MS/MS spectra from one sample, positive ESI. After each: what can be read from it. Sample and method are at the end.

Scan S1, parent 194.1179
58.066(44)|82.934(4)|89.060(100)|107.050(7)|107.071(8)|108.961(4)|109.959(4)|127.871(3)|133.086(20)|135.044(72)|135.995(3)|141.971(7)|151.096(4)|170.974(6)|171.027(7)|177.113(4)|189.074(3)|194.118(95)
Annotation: Best ion formula, uncertain: C11H16NO2+. Eluted at 266 s.
Assigned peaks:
  58.066 C3H8N+ loss of C8H8O2
  107.050 C7H7O+ loss of C4H9NO
  135.044 C8H7O2+ loss of C3H9N
  194.118 precursor
Candidates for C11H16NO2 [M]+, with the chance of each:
  0.47 (3-carboxyphenyl)methyl-trimethylazanium, C[N+](C)(C)Cc1cccc(C(=O)O)c1
  0.05 (4-carboxyphenyl)methyl-trimethylazanium, C[N+](C)(C)Cc1ccc(C(=O)O)cc1
  0.48 not listed

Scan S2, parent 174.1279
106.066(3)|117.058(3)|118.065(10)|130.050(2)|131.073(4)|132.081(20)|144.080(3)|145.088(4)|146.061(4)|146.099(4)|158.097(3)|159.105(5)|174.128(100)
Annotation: Likely 2,2,4-Trimethyl-1,2-dihydroquinoline, CC1=CC(C)(C)Nc2ccccc21 (C12H15N, [M+H]+). Eluted at 279 s.
Assigned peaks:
  106.066 C7H8N+ loss of C5H8
  117.058 C8H7N+•
  118.065 C8H8N+ loss of C4H8
  131.073 C9H9N+•
  132.081 C9H10N+ loss of C3H6
  145.088 C10H11N+•
  158.097 C11H12N+ loss of CH4
  159.105 C11H13N+•
  174.128 precursor
Candidates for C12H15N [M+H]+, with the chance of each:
  0.86 2,2,4-Trimethyl-1,2-dihydroquinoline, CC1=CC(C)(C)Nc2ccccc21
  0.14 not listed

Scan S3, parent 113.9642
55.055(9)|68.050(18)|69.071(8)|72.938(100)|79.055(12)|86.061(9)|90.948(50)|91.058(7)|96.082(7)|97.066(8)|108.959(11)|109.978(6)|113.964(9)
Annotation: Reads as iron adduct ion (FeC2H4NO+). Eluted at 257 s.

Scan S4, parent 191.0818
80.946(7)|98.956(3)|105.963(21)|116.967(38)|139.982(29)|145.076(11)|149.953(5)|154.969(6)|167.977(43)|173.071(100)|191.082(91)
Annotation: Ion formula C10H11N2O2+; adduct and structure open. A better scan would help confirm this. Eluted at 264 s.

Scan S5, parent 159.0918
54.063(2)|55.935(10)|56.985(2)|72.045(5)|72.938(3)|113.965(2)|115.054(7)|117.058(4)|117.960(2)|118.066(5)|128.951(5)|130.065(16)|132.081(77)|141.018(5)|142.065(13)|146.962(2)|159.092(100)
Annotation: Ion C10H11N2+, likely [M+H]+ of C10H10N2; structure open. Eluted at 277 s.
Assigned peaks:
  115.054 C9H7+ loss of CH4N2
  118.066 C8H8N+ loss of C2H3N
  130.065 C9H8N+ loss of CH3N
  132.081 C9H10N+ loss of HCN
  142.065 C10H8N+ loss of NH3
  159.092 precursor
Candidates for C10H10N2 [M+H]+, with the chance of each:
  0.15 1,2,3,4-tetrahydropyrrolo[2,3-b]indole, c1ccc2c3c([nH]c2c1)NCC3
  0.85 not listed

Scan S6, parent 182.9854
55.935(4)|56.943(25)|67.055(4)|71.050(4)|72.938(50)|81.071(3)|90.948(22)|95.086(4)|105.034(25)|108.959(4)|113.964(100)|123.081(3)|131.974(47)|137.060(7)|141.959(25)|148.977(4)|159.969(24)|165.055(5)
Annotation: Reads as inorganic or metal-containing ion. Eluted at 270 s.

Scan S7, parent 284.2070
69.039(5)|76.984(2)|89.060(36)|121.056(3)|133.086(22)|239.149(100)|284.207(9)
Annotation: Tentatively 3,6,9,12,15-Pentaoxaheptadecan-1-ol, CCOCCOCCOCCOCCOCCO (C12H26O6, [M+NH4]+). Eluted at 275 s.
Assigned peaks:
  89.060 C4H9O2+ loss of C8H21NO4
  133.086 C6H13O3+ loss of C6H17NO3
  239.149 C10H23O6+ loss of C2H7N
  284.207 precursor
Candidates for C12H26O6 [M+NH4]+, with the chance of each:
  0.53 3,6,9,12,15-Pentaoxaheptadecan-1-ol, CCOCCOCCOCCOCCOCCO
  0.47 not listed

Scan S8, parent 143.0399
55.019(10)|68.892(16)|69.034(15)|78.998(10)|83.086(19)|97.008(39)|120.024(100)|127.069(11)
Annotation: Formula: undetermined. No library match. Eluted at 258 s.

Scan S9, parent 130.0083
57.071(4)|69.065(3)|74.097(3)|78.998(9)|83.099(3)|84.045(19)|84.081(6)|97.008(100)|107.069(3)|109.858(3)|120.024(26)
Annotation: Reads as aluminium adduct ion (AlC3H5NO3+). Eluted at 274 s.

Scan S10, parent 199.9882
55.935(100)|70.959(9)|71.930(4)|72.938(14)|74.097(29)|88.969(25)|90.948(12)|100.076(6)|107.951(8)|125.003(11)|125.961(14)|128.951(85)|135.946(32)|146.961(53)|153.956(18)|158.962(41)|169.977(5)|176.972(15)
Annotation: Reads as inorganic or metal-containing ion. Eluted at 273 s.

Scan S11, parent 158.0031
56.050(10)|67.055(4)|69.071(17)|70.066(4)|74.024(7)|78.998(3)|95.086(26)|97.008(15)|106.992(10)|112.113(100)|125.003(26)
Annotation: Formula: undetermined. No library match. Eluted at 280 s.

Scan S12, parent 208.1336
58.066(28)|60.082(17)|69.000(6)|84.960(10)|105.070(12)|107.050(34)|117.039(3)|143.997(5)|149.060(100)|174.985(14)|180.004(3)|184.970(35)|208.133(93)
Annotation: Ion formula C12H18NO2+; adduct and structure open. A better scan would help confirm this. Eluted at 260 s.
Assigned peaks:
  58.066 C3H8N+ loss of C9H10O2
  60.082 C3H10N+ loss of C9H8O2
  105.070 C8H9+ loss of C4H9NO2
  107.050 C7H7O+ loss of C5H11NO
  149.060 C9H9O2+ loss of C3H9N
  208.133 precursor

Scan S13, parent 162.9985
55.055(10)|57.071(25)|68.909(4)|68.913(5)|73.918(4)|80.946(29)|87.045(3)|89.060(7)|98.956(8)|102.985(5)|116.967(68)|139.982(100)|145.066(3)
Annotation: Reads as inorganic or metal-containing ion. Eluted at 262 s.

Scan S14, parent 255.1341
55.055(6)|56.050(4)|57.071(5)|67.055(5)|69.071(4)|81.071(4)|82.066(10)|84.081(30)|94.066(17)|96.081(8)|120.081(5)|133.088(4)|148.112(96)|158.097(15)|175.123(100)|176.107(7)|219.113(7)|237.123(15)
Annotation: Tentatively pyrraline, NC(CCCCn1c(C=O)ccc1CO)C(=O)O (C12H18N2O4, [M+H]+). Eluted at 270 s.
Assigned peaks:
  55.055 C4H7+
  56.050 C3H6N+ loss of C9H13NO4
  57.071 C4H9+ loss of C8H10N2O4
  67.055 C5H7+ loss of C7H12N2O4
  82.066 C5H8N+ loss of C7H11NO4
  84.081 C5H10N+ loss of C7H9NO4
  94.066 C6H8N+ loss of C6H11NO4
  96.081 C6H10N+ loss of C6H9NO4
  120.081 C8H10N+ loss of C4H9NO4
  148.112 C10H14N+ loss of C2H5NO4
  158.097 C11H12N+ loss of CH7NO4
  175.123 C11H15N2+ loss of CH4O4
Candidates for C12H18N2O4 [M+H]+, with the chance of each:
  0.70 pyrraline, NC(CCCCn1c(C=O)ccc1CO)C(=O)O
  0.04 NC(CCCCc1cc(CO)[nH]c1C=O)C(=O)O
  0.26 not listed

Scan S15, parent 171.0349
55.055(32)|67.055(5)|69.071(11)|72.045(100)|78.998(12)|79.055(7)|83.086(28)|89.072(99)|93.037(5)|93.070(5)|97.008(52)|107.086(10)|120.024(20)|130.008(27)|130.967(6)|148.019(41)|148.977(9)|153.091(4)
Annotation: Formula: undetermined. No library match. Eluted at 260 s.

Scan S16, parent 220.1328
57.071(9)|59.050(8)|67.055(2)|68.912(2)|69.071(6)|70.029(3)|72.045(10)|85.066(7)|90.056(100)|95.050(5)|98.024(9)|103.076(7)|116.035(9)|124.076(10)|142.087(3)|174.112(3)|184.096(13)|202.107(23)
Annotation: Formula candidates: C13H18NO2+ (score 0.48, explains 72%). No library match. Eluted at 268 s.

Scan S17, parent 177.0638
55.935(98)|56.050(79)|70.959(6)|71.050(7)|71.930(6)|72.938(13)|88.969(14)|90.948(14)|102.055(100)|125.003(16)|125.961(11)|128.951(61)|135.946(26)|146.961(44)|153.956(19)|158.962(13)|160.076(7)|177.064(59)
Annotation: Ion formula C7H10N2NaO2+; adduct and structure open. Another ion of the same compound would help confirm this. Much of the strong signal is not assigned to this ion. Eluted at 258 s.

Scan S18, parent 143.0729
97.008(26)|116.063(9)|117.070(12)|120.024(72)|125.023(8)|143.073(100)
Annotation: Neutral losses: HCN to 116.063. Formula: undetermined. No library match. Eluted at 276 s.

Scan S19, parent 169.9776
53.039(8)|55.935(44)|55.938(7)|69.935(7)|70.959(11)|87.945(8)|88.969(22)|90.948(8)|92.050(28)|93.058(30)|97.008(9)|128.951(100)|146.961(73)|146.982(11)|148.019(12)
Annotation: Reads as inorganic or metal-containing ion. Eluted at 271 s.

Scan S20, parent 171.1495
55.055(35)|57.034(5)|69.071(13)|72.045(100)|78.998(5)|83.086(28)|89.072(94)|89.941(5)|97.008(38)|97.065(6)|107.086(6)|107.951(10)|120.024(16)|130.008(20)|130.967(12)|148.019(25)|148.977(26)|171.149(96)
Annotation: Ion C9H19N2O+, likely [M+H]+ of C9H18N2O; structure open. Eluted at 255 s.
Assigned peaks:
  55.055 C4H7+ loss of C5H12N2O
  57.034 C3H5O+ loss of C6H14N2
  69.071 C5H9+ loss of C4H10N2O
  72.045 C3H6NO+ loss of C6H13N
  83.086 C6H11+ loss of C3H8N2O
  89.072 C3H9N2O+ loss of C6H10
  97.065 C6H9O+ loss of C3H10N2
  107.086 C8H11+ loss of CH8N2O
  171.149 precursor
Candidates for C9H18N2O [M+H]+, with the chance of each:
  0.14 3-Cyclohexyl-1,1-dimethylurea, CN(C)C(=O)NC1CCCCC1
  0.03 N,N,4,4,6-pentamethyl-5,6-dihydro-1,3-oxazin-2-amine, CC1CC(C)(C)N=C(N(C)C)O1
  0.83 not listed

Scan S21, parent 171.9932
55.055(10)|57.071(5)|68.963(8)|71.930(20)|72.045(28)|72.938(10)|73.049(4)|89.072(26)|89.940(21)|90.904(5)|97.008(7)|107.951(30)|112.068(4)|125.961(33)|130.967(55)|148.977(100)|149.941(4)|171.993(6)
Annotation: Reads as inorganic or metal-containing ion. Eluted at 266 s.

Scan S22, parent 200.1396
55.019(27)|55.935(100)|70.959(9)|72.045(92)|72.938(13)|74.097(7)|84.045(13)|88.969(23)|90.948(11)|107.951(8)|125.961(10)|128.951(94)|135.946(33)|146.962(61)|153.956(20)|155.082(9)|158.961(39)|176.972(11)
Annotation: Formula: undetermined. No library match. Eluted at 258 s.

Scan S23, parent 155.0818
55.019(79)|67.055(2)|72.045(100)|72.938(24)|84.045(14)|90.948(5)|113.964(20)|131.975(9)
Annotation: Likely N-N--Methylenebisacrylamide, C=CC(=O)NCNC(=O)C=C (C7H10N2O2, [M+H]+). Eluted at 258 s.
Assigned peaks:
  55.019 C3H3O+ loss of C4H8N2O
  72.045 C3H6NO+ loss of C4H5NO
  84.045 C4H6NO+ (*CNC(=O)C=C)
Candidates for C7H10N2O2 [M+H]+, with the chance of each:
  0.85 N-N--Methylenebisacrylamide, C=CC(=O)NCNC(=O)C=C
  0.03 N-[[(Z)-prop-1-enyl]carbamoyl]prop-2-enamide, C=CC(=O)NC(=O)NC=CC
  0.12 not listed

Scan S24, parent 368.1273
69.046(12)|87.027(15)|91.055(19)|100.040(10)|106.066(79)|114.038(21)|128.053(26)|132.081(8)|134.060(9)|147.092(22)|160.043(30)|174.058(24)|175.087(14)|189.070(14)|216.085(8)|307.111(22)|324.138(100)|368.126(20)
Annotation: Ion formula C16H22N3O5S+; adduct and structure open. Likely class: Carboxylic acids and derivatives. Eluted at 277 s.
Assigned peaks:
  69.046 C3H5N2+
  87.027 C4H7S+
  91.055 C7H7+
  100.040 C4H6NO2+
  106.066 C7H8N+
  114.038 C5H8NS+
  128.053 C6H10NS+
  132.081 C9H10N+
  134.060 C8H8NO+
  147.092 C9H11N2+
  160.043 C6H10NO2S+
  174.058 C7H12NO2S+ loss of C9H10N2O3
  175.087 C10H11N2O+ loss of C6H11NO4S
  216.085 C13H14NS+ loss of C3H8N2O5
  307.111 C15H19N2O3S+ loss of CH3NO2
  368.126 precursor

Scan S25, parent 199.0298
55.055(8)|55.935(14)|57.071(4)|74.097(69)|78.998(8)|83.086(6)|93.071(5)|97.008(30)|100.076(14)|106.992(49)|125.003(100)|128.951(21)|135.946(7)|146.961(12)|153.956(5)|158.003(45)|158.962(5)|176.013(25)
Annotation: Formula: undetermined. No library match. Eluted at 265 s.

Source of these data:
Mass spectrometer: Q Exactive
Preparation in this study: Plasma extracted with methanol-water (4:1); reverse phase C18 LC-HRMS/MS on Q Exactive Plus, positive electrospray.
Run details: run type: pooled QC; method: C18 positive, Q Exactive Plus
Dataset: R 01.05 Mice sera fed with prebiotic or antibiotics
